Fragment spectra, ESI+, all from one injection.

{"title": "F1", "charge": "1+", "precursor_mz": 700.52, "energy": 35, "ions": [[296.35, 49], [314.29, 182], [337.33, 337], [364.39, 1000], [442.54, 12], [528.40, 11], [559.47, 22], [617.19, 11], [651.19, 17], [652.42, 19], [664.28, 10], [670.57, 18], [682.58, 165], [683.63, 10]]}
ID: Ion formula probably C39H75NO7P+. Another ion of the same compound would help confirm this. Observed at 4341 s.

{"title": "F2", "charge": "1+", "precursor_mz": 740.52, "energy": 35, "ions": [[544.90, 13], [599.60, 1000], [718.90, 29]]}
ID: Ion formula probably C39H76NNaO8P+. Another ion of the same compound would help confirm this. Observed at 4346 s.

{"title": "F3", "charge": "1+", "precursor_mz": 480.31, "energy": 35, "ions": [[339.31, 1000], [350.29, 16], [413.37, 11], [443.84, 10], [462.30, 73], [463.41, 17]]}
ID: Ion C23H47NO7P+, likely [M+H]+ of C23H46NO7P; structure open. Likely class: Glycerophospholipids. A better scan would help confirm this. Estimated probability 0.93. The spectrum may be mixed. Observed at 4353 s.

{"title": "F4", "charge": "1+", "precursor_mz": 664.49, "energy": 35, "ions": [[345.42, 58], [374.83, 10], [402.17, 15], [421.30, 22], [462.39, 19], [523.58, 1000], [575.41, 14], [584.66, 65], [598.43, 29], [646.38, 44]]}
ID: Ion formula probably C35H71NO8P+. A better scan would help confirm this. Observed at 4364 s.

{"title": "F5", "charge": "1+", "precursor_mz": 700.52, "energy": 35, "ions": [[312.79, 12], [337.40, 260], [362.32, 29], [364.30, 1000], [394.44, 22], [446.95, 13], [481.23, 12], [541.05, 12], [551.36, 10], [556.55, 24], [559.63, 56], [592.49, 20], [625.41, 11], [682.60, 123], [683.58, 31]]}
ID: Ion formula probably C39H75NO7P+. Another ion of the same compound would help confirm this. Estimated probability 0.53. Observed at 4367 s.

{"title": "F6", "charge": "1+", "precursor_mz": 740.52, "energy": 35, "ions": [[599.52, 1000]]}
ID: A weak lead: PE 34:1, C39H76NO8P, [M+Na]+. Another ion of the same compound would help confirm this. Estimated probability 0.67. Observed at 4370 s.

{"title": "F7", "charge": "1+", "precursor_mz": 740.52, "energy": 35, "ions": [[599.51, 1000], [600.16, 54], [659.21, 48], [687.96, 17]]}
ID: Ion formula probably C41H75NO8P+. Estimated probability 0.72. Observed at 4394 s.

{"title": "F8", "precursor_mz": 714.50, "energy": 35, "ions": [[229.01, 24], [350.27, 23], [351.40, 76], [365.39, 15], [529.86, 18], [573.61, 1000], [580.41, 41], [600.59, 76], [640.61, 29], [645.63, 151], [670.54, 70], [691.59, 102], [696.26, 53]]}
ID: Ion formula probably C37H74NNaO8P+. Another ion of the same compound would help confirm this. Observed at 4407 s.

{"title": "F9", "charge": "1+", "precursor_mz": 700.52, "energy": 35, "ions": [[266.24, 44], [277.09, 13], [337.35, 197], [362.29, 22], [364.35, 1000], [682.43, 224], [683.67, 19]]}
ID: Ion formula probably C39H75NO7P+. A better scan would help confirm this. Observed at 4418 s.

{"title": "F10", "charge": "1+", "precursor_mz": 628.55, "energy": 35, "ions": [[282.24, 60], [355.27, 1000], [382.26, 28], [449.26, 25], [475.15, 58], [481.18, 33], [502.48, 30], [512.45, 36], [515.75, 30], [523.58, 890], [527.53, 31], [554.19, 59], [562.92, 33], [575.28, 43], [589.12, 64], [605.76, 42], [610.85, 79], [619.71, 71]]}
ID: Ion formula probably C37H74NO6+. A better scan would help confirm this. Estimated probability 0.74. Observed at 4429 s.

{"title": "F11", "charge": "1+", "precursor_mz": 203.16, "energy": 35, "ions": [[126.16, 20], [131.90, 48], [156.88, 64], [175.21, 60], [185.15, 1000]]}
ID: Ion formula probably C11H23O3+. Estimated probability 0.64. Observed at 4432 s.

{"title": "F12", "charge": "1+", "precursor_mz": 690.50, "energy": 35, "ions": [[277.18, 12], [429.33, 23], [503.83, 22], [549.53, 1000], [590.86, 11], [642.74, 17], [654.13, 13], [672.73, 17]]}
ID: Reads as inorganic or metal-containing ion. Estimated probability 0.65. The spectrum may be mixed. Observed at 4449 s.

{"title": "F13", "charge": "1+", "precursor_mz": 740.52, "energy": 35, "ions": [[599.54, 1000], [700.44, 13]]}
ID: Ion formula probably C41H75NO8P+. A better scan would help confirm this. Estimated probability 0.70. Observed at 4469 s.

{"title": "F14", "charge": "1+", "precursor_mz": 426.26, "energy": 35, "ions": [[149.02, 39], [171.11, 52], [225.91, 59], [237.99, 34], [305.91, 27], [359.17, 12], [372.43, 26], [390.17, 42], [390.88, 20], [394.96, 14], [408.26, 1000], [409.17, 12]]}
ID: Ion formula probably C26H36NO4+. Observed at 4481 s.

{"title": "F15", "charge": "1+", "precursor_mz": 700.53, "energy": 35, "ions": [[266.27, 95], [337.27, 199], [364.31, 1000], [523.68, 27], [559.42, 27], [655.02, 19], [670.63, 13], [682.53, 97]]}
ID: Ion formula probably C39H75NO7P+. Another ion of the same compound would help confirm this. Observed at 4494 s.

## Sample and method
Listed for the study as a whole: food metagenome, blank sample
MS platform: LTQ-FT (Thermo Fisher Scientific)
Run details: organism: food metagenome; food: Cheeses (processed)
Study: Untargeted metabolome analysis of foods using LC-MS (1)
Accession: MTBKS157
